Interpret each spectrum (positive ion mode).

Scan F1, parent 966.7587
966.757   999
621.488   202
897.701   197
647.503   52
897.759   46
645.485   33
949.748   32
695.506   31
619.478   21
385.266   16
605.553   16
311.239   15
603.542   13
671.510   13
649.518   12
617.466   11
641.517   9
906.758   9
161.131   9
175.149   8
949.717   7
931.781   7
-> Best ion formula, uncertain: C63H100NO6+. Class: Glycerolipids. It comes off at 9.7 min.
Fragment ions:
- 161.131 C12H17+
- 311.239 C22H31O+
- 621.488 C41H65O4+
- 645.485 C43H65O4+
- 647.503 C43H67O4+
- 649.518 C43H69O4+
- 695.506 C47H67O4+
- 897.701 C59H93O6+
- 897.759 C60H99NO4+•
- 949.748 C63H99NO5+•
- 966.757 C63H100NO6+ (precursor)

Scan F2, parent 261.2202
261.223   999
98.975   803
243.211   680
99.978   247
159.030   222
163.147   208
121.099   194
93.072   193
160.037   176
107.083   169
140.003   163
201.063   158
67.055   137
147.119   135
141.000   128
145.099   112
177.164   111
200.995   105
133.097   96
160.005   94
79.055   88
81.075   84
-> By mass alone: 79.055 C6H7+. Formula: undetermined. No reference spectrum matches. It comes off at 9.7 min.

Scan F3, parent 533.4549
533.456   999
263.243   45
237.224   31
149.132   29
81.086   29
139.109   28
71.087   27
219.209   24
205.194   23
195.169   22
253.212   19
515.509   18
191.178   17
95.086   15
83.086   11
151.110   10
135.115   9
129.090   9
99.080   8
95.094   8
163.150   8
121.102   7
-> By mass alone: 149.132 C11H17+, 121.102 C9H13+, 95.086 C7H11+, 83.086 C6H11+. Formula: undetermined. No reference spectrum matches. It comes off at 9.7 min.

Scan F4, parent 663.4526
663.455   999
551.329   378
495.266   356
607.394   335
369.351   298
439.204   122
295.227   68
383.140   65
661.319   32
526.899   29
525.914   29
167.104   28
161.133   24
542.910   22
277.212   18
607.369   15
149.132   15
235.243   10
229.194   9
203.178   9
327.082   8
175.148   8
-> Likely Tris(2,4-di-tert-butylphenyl)phosphate, CC(C)(C)c1ccc(OP(=O)(Oc2ccc(C(C)(C)C)cc2C(C)(C)C)Oc2ccc(C(C)(C)C)cc2C(C)(C)C)c(C(C)(C)C)c1 or a close isomer (C42H63O4P, [M+H]+). Class: Organic phosphoric acids and derivatives. It comes off at 9.8 min.
Structure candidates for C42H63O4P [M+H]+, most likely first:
- Tris(2,4-di-tert-butylphenyl)phosphate, CC(C)(C)c1ccc(OP(=O)(Oc2ccc(C(C)(C)C)cc2C(C)(C)C)Oc2ccc(C(C)(C)C)cc2C(C)(C)C)c(C(C)(C)C)c1 0.45
- not listed 0.55
Fragment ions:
- 161.133 C12H17+
- 369.351 C27H45+
- 383.140 C22H24O4P+
- 439.204 C26H32O4P+
- 495.266 C30H40O4P+
- 551.329 C34H48O4P+
- 607.394 C38H56O4P+
- 663.455 C42H64O4P+ (precursor)

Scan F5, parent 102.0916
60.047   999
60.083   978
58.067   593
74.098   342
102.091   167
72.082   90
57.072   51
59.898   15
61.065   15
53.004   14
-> Best ion formula, uncertain: C5H12NO+. It comes off at 9.8 min.

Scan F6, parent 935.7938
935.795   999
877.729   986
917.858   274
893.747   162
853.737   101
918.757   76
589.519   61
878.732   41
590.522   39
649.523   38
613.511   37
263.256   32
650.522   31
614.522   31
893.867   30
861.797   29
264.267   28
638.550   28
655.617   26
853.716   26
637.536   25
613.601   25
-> Tentatively the lipid CerP 56:5;O2 (C56H104NO6P, [M+NH4]+). It comes off at 10.3 min.
Fragment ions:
- 877.729 C53H100NO6P+•
- 893.747 C53H102N2O6P+
- 935.795 C56H108N2O6P+ (precursor)

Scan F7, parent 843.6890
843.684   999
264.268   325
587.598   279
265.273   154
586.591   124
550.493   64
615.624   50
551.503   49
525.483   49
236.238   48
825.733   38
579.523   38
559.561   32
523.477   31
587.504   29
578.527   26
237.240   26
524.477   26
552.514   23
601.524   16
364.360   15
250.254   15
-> Composition C51H96KO6+; not identified further. This ion alone may not settle the call. It comes off at 10.4 min.

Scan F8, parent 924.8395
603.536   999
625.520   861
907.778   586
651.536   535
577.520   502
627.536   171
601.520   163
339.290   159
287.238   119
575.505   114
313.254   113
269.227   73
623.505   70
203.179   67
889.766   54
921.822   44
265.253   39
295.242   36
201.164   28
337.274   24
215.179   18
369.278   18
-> Best ion formula, uncertain: C60H110NO5+. This ion alone may not settle the call. It comes off at 10.4 min.
Fragment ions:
- 203.179 C15H23+
- 269.227 C20H29+
- 287.238 C20H31O+
- 313.254 C22H33O+
- 339.290 C21H39O3+
- 575.505 C37H67O4+
- 577.520 C37H69O4+
- 601.520 C39H69O4+
- 603.536 C39H71O4+
- 625.520 C41H69O4+
- 627.536 C41H71O4+

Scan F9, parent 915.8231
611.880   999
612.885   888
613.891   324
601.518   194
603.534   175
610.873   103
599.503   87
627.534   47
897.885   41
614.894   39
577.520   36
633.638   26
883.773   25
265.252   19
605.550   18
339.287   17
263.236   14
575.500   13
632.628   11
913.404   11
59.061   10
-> Best ion formula, uncertain: C58H108NO6+. What was isolated is the M+1 isotope of that ion. It comes off at 10.4 min.

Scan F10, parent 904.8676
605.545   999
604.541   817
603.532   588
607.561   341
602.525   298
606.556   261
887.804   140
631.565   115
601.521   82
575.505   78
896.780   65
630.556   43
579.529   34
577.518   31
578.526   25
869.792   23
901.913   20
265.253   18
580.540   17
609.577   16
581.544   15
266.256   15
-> Best ion formula, uncertain: C58H114NO5+. This ion alone may not settle the call. It comes off at 10.7 min.
Fragment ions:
- 604.541 C39H72O4+•
- 605.545 C39H73O4+
- 607.561 C39H75O4+

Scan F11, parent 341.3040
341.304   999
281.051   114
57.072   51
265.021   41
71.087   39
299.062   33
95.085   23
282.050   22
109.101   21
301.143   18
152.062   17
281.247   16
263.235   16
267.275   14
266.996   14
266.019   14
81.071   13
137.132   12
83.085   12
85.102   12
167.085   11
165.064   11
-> By mass alone: 137.132 C10H17+, 109.101 C8H13+, 95.085 C7H11+, 85.102 C6H13+, 83.085 C6H11+, 81.071 C6H9+. Formula: undetermined. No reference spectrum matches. It comes off at 10.8 min.

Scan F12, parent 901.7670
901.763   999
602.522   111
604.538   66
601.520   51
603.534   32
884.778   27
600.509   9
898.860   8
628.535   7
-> Composition C55H106KO6+; not identified further. This ion alone may not settle the call. It comes off at 11.0 min.

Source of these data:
Preparation in this study: Serum lipid extraction.
Method: LC-QTOF positive mode
Run type: pooled QC
Data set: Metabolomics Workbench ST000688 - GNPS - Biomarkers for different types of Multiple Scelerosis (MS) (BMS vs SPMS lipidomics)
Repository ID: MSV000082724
